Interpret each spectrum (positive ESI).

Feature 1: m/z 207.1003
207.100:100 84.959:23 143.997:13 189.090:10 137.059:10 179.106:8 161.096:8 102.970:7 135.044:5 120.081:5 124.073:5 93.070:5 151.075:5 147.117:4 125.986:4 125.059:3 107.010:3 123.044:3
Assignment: Mass differences fit H2O to 189.090, CO to 179.106, CH2O2 to 161.096. Small ions: 151.075 C9H11O2+, 147.117 C11H15+, 137.059 C8H9O2+, 125.059 C7H9O2+, 123.044 C7H7O2+, 93.070 C7H9+. No formula scored well. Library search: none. Eluted at 1.9 min.

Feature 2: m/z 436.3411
149.023:100[C8H5O3+] 71.085:24[C5H11+] 167.034:12[C8H7O4+] 288.053:10 103.061:9 57.070:8[C4H9+] 270.042:6 357.909:5
Assignment: Likely formula C26H42O4 ([M+NH4]+, ion C26H46NO4+). Class: Benzene and substituted derivatives. Eluted at 1.9 min.
Ranked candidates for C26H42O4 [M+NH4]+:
  Dinonyl phthalate, CCCCCCCCCOC(=O)c1ccccc1C(=O)OCCCCCCCCC, p=11%
  Octyl decyl phthalate, CCCCCCCCCCOC(=O)c1ccccc1C(=O)OCCCCCCCC, p=5%
  1-O-heptyl 2-O-undecyl benzene-1,2-dicarboxylate, CCCCCCCCCCCOC(=O)c1ccccc1C(=O)OCCCCCCC, p=4%
  bis(2-ethylheptyl) benzene-1,2-dicarboxylate, CCCCCC(CC)COC(=O)c1ccccc1C(=O)OCC(CC)CCCCC, p=3%
  something else, p=77%

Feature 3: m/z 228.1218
165.088:100 193.086:74[C11H13O3+ (loss of H2O + NH3)] 167.070:70[C9H11O3+ (loss of C2H7NO)] 151.072:70 228.123:67[precursor] 163.940:50 181.951:49 211.096:40[C11H15O4+ (loss of NH3)] 109.101:35[C8H13+] 168.101:33[C9H14NO2+ (loss of C2H4O2)] 86.096:27[C5H12N+] 210.111:27[C11H16NO3+ (loss of H2O)] 95.085:24[C7H11+] 183.101:23[C10H15O3+ (loss of CH3NO)] 146.961:22 186.955:22 209.116:20 67.054:20[C5H7+]
Assignment: Ion formula probably C11H18NO4+. This scan alone may not settle the call. Eluted at 1.9 min.

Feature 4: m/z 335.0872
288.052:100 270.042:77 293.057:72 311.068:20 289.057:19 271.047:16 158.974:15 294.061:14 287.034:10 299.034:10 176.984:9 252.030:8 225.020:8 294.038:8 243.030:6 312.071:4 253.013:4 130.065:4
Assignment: Reads as calcium adduct ion (CaC11H21NO8+). Eluted at 1.9 min.

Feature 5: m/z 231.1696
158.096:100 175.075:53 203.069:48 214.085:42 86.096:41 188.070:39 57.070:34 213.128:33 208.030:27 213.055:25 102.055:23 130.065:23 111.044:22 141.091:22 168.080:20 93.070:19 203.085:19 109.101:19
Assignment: Ion formula probably C11H23N2O3+. This scan alone may not settle the call. Eluted at 1.9 min.

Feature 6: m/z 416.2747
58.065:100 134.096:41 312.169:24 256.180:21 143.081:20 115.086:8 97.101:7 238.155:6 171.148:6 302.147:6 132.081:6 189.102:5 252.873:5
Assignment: Small ions: 171.148 C9H19N2O+, 143.081 C6H11N2O2+, 134.096 C9H12N+, 132.081 C9H10N+, 115.086 C5H11N2O+, 97.101 C7H13+, 58.065 C3H8N+. Tentative formulas, best first: C20H38N3O6+ (score 0.26, explains 77%). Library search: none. Eluted at 1.9 min.

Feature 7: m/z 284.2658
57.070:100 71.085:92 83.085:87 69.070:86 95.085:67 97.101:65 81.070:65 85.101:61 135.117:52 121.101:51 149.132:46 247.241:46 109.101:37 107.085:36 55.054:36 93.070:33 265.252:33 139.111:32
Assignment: Composition C18H35O2+; not identified further. The selected precursor is its M+1 isotope peak. Eluted at 1.9 min.

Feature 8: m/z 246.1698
86.096:100[C5H12N+] 229.082:16 133.101:12[C10H13+] 205.082:12 121.101:12 81.070:11[C6H9+] 62.982:11 228.101:10 147.116:10[C11H15+ (loss of CH9NO4)] 161.132:10 95.085:10[C7H11+] 145.075:10 107.085:9[C8H11+] 93.070:9[C7H9+] 176.972:9 135.117:8[C10H15+] 105.070:8[C8H9+] 109.101:8[C8H13+]
Assignment: Ion formula probably C12H24NO4+. Class: Carboxylic acids and derivatives. Eluted at 1.9 min.

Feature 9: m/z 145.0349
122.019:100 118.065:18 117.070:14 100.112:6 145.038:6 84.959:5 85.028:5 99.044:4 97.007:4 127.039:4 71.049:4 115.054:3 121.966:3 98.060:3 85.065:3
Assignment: No formula scored well. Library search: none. Eluted at 1.9 min.

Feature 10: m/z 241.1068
135.080:100[C9H11O+] 199.115:97 195.101:48[C11H15O3+ (loss of CH2O2)] 163.075:47[C10H11O2+ (loss of C2H6O3)] 153.091:41[C9H13O2+ (loss of C3H4O3)] 181.085:37[C10H13O3+ (loss of C2H4O2)] 177.980:34 241.104:32 137.096:30[C9H13O+] 198.112:30 107.085:25[C8H11+] 159.968:23 93.070:21[C7H9+] 149.096:19[C10H13O+ (loss of C2H4O4)] 81.070:19[C6H9+] 165.091:18[C10H13O2+ (loss of C2H4O3)] 95.085:18[C7H11+] 199.096:18[C10H15O4+ (loss of C2H2O)]
Assignment: Likely formula C12H16O5 ([M+H]+, ion C12H17O5+). Eluted at 1.9 min.

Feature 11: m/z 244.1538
86.096:100[C5H12N+] 102.091:63[C5H12NO+] 123.116:24[C9H15+] 151.072:16 81.070:15[C6H9+] 133.101:12[C10H13+] 62.060:11[C2H8NO+] 183.101:11[C10H15O3+ (loss of C2H7NO)] 95.085:9[C7H11+] 161.132:9 121.101:8 93.070:7[C7H9+] 165.090:7[C10H13O2+ (loss of C2H9NO2)] 147.116:7[C11H15+ (loss of CH7NO4)] 125.023:7[C6H5O3+] 119.085:7[C9H11+] 57.070:7[C4H9+] 132.102:6[C6H14NO2+]
Assignment: Composition C12H22NO4+; not identified further. Class: Carboxylic acids and derivatives. This scan alone may not settle the call. Eluted at 1.9 min.

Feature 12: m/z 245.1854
86.096:100[C5H12N+] 245.186:9[precursor] 133.101:8[C10H13+] 161.132:6 147.117:6[C11H15+ (loss of CH10N2O3)] 132.102:5[C6H14NO2+] 121.101:5 95.085:5[C7H11+] 119.085:5[C9H11+] 81.070:5[C6H9+] 120.081:4[C8H10N+] 151.073:4 176.972:4 107.085:4 175.147:4 228.102:4 105.070:4 165.089:3
Assignment: Likely formula C12H24N2O3 ([M+H]+, ion C12H25N2O3+). This scan alone may not settle the call. Eluted at 1.9 min.
Ranked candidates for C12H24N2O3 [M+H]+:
  H-Leu-Ile-OH, CCC(C)C(NC(=O)C(N)CC(C)C)C(=O)O, p=6%
  Leucylleucine, CC(C)CC(N)C(=O)NC(CC(C)C)C(=O)O, p=5%
  Isoleucylisoleucine, CCC(C)C(N)C(=O)NC(C(=O)O)C(C)CC, p=3%
  something else, p=86%

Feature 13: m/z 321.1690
120.057:100[C8H8O+•] 321.168:38[precursor] 163.112:37[C11H15O+] 285.148:27[C18H21O3+ (loss of 2 H2O)] 122.055:27 303.159:24[C18H23O4+ (loss of H2O)] 257.081:24 123.117:22[C9H15+] 121.101:22 257.047:21 213.128:20 95.049:20[C6H7O+] 123.044:19[C7H7O2+] 181.122:18[C11H17O2+] 145.101:17[C11H13+] 257.010:16 83.086:15[C6H11+] 161.132:15[C12H17+]
Assignment: Likely formula C18H24O5 ([M+H]+, ion C18H25O5+). Eluted at 2.0 min.

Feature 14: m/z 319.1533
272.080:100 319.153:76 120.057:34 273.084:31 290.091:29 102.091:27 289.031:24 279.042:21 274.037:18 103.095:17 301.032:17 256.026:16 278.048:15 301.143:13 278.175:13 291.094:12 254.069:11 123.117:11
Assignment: Composition C18H23O5+; not identified further. This scan alone may not settle the call. Some main peaks are unassigned, so the spectrum may be mixed. Eluted at 2.0 min.

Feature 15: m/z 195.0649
137.059:100[C8H9O2+ (loss of C2H2O2)] 153.091:87 125.023:45[C6H5O3+ (loss of C4H6O)] 109.065:43[C7H9O+ (loss of C3H2O3)] 181.085:40 142.050:39 81.070:37[C6H9+] 139.039:32[C7H7O3+ (loss of C3H4O)] 125.059:27[C7H9O2+ (loss of C3H2O2)] 180.101:25 139.075:23[C8H11O2+ (loss of C2O2)] 151.075:14[C9H11O2+ (loss of CO2)] 115.039:14[C5H7O3+ (loss of C5H4O)] 111.080:13[C7H11O+ (loss of C3O3)] 97.028:12[C5H5O2+ (loss of C5H6O2)] 133.065:11[C9H9O+ (loss of CH2O3)] 179.070:11 156.102:10
Assignment: Likely formula C10H10O4 ([M+H]+, ion C10H11O4+). Eluted at 2.0 min.

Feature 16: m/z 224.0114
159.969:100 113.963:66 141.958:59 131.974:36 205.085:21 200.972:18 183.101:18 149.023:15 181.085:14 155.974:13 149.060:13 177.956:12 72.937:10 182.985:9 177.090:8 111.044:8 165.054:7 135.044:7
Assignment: Reads as iron adduct ion (FeC7H10N3O2+). Eluted at 2.0 min.

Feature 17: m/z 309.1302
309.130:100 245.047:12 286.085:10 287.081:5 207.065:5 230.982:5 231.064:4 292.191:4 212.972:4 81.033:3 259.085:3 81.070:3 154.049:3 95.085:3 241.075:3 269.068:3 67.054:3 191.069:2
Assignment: Composition C14H22NaO6+; not identified further. This scan alone may not settle the call. Eluted at 2.0 min.

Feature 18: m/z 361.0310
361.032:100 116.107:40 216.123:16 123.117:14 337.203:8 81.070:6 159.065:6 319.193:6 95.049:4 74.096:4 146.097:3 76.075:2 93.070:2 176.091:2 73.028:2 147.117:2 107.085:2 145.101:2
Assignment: Ion formula probably C15H14KO8+. This ion alone may not settle the call. Eluted at 2.0 min.

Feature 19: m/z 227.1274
167.070:100[C9H11O3+ (loss of C3H8O)] 227.124:35 209.116:31[C12H17O3+ (loss of H2O)] 163.111:27[C11H15O+ (loss of CH2O2 + H2O)] 165.088:27 163.940:23 121.065:23[C8H9O+] 151.072:22 181.950:22 90.977:21 71.049:19[C4H7O+] 153.054:19[C8H9O3+ (loss of C4H10O)] 167.106:15[C10H15O2+ (loss of C2H4O2)] 93.070:15[C7H9+] 191.106:15[C12H15O2+ (loss of 2 H2O)] 145.101:15[C11H13+ (loss of CH6O4)] 121.101:13 135.116:13[C10H15+ (loss of C2H4O4)]
Assignment: Likely formula C12H18O4 ([M+H]+, ion C12H19O4+). This scan alone may not settle the call. Eluted at 2.1 min.

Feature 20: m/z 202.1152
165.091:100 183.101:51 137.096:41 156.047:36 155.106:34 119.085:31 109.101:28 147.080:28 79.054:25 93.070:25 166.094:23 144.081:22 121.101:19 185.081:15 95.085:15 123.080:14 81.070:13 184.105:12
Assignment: Likely formula C10H16O4 ([M+H]+, ion C10H17O4+). The selected precursor is its M+1 isotope peak. Eluted at 2.1 min.

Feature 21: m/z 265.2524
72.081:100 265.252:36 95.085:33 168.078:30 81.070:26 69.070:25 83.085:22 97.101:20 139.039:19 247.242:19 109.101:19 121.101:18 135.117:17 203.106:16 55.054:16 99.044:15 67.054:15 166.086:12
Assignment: Mass differences fit H2O to 247.242. Small ions: 135.117 C10H15+, 109.101 C8H13+, 97.101 C7H13+, 95.085 C7H11+, 83.085 C6H11+, 81.070 C6H9+, 69.070 C5H9+, 67.054 C5H7+, 55.054 C4H7+. No formula scored well. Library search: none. Eluted at 2.1 min.

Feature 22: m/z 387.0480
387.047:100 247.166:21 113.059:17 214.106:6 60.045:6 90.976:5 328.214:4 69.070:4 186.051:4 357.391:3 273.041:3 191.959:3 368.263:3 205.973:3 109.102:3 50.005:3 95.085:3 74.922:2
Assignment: Small ions: 113.059 C6H9O2+, 95.085 C7H11+, 69.070 C5H9+, 60.045 C2H6NO+. No formula scored well. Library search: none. Eluted at 2.1 min.

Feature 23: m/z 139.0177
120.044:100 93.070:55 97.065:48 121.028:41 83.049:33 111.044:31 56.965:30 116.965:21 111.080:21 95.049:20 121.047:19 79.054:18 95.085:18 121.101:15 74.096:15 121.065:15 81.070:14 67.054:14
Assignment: No formula scored well. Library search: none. Eluted at 2.2 min.

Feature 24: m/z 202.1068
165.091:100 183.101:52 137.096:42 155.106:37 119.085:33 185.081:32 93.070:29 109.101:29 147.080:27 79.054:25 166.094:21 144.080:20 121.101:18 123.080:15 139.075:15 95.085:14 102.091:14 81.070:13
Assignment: Ion formula probably C9H16NO4+. Eluted at 2.2 min.

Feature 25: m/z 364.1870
120.057:100[C5H11ClN+] 364.188:23[precursor] 123.117:15[C9H15+] 151.072:13 195.099:12 165.088:7 81.070:7[C6H9+] 183.099:6 272.080:6 300.074:4 123.044:4 146.073:4 282.063:4 80.026:2 145.049:2 251.966:2
Assignment: Likely formula C17H30ClNO5 ([M+H]+, ion C17H31ClNO5+). Eluted at 2.2 min.
Ranked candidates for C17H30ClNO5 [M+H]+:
  CC1(C)CC(OC(=O)CCC(=O)OCCO)CC(C)(C)N1CCCl (in silico), p=18%
  something else, p=82%

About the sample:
Source: Alternaria
Instrument: Q Exactive
Preparation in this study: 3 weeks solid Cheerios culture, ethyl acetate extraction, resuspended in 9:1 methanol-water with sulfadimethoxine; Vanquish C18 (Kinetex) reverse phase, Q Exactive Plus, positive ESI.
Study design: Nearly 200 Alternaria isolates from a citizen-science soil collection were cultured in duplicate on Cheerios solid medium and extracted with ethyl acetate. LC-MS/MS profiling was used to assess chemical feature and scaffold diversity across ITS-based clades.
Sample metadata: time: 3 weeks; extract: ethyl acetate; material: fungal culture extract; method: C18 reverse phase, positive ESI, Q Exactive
Title: Chemical and Genetic Fungal Diversity
Accession: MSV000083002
